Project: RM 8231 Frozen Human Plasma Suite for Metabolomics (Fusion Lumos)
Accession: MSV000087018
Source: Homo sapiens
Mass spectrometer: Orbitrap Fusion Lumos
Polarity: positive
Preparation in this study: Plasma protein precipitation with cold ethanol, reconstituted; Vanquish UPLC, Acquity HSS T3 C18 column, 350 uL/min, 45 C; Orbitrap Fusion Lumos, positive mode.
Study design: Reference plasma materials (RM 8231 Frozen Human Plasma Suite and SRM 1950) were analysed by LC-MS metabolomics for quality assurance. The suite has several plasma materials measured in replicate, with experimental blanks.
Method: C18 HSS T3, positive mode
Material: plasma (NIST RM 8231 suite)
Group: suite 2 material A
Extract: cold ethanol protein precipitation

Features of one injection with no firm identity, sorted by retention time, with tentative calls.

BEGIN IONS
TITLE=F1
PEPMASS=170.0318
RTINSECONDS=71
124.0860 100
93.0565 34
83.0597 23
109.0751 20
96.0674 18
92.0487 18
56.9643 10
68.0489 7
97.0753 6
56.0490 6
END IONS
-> Tentative composition C4H9KN3O2+. Another ion of the same compound would help confirm this. Much of the strong signal is not assigned to this ion.

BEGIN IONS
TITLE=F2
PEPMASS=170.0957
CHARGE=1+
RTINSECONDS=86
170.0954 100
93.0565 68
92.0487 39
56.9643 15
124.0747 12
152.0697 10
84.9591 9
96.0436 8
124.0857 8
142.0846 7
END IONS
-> The ion is C12H12N+. This scan alone may not settle the call.
Assigned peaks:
92.0487 C6H6N+ loss of C6H6
93.0565 C6H7N+•
170.0954 C12H12N+ precursor

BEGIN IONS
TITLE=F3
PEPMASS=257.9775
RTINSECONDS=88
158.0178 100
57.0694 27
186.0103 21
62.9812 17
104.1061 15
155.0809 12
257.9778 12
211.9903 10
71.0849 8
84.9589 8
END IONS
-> By mass alone: 57.0694 C4H9+.

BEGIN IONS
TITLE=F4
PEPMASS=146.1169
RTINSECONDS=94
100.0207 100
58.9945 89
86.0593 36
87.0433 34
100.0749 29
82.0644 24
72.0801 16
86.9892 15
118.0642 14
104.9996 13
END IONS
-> The ion is C7H16NO2+. Much of the strong signal is not assigned to this ion.

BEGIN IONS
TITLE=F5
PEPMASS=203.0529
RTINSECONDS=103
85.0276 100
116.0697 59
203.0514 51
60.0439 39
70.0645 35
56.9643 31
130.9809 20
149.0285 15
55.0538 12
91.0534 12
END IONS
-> Tentative composition C7H8N4NaO2+. Another ion of the same compound would help confirm this.
Assigned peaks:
55.0538 C4H7+
60.0439 C2H6NO+
70.0645 C4H8N+
85.0276 C4H5O2+
203.0514 C7H8N4NaO2+ precursor

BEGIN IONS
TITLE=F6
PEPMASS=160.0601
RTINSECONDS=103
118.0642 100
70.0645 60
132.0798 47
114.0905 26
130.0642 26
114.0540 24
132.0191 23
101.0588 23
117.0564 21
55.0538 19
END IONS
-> Tentative composition C6H10NO4+. This spectrum alone may not be enough to confirm it. Much of the strong signal is not assigned to this ion.

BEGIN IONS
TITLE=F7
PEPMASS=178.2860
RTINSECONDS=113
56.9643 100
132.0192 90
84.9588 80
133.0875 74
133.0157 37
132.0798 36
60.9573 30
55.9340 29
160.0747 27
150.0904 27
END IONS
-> No annotation.

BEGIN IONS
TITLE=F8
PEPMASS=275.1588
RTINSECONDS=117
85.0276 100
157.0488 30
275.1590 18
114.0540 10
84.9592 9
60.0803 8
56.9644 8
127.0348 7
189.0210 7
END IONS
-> C12H23N2O5+; most likely C12H22N2O5 as [M+H]+. No structure assigned.
Assigned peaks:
60.0803 C3H10N+
85.0276 C4H5O2+
114.0540 C5H8NO2+
157.0488 C7H9O4+
275.1590 C12H23N2O5+ precursor
Ranked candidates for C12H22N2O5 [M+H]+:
CC(=O)NCCC(=O)OC(CC(=O)[O-])C[N+](C)(C)C (in silico) 0.20
something else 0.80

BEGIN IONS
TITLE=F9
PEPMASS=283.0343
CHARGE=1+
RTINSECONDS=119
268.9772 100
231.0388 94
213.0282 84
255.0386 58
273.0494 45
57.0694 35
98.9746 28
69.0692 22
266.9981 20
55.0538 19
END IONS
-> Neutral losses: CO to 255.0386. By mass alone: 69.0692 C5H9+, 57.0694 C4H9+, 55.0538 C4H7+.

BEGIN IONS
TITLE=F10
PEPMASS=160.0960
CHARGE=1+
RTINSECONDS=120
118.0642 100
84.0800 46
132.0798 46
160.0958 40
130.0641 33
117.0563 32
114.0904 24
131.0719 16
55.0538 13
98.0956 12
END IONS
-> The ion is C7H14NO3+. Another ion of the same compound would help confirm this. Much of the strong signal is not assigned to this ion.

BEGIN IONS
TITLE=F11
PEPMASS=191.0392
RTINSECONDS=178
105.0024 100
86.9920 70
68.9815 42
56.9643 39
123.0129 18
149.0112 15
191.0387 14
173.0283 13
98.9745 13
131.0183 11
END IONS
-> Neutral losses: H2O to 173.0283, C2H4O2 to 131.0183.

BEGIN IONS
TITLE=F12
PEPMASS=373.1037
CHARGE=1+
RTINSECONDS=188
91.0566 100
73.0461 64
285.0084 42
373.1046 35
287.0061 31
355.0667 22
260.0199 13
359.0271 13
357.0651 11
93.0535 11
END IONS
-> Reads as siloxane background ion.

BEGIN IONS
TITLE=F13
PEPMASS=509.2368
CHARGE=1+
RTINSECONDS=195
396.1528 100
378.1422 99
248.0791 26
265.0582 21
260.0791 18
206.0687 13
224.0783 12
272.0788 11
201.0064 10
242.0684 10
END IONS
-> Tentative composition C27H33N4O6+.
Assigned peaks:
206.0687 C13H8N3+
224.0783 C10H12N2O4+•
248.0791 C15H10N3O+
260.0791 C16H10N3O+
265.0582 C15H9N2O3+
272.0788 C17H10N3O+
378.1422 C21H20N3O4+
396.1528 C21H22N3O5+

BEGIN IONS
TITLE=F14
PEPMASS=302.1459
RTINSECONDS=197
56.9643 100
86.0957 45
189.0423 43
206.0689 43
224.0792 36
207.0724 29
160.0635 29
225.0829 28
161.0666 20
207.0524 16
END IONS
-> By mass alone: 86.0957 C5H12N+.

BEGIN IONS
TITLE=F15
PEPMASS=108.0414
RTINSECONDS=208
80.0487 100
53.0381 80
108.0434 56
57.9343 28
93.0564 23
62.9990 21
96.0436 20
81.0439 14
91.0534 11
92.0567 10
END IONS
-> By mass alone: 53.0381 C4H5+.
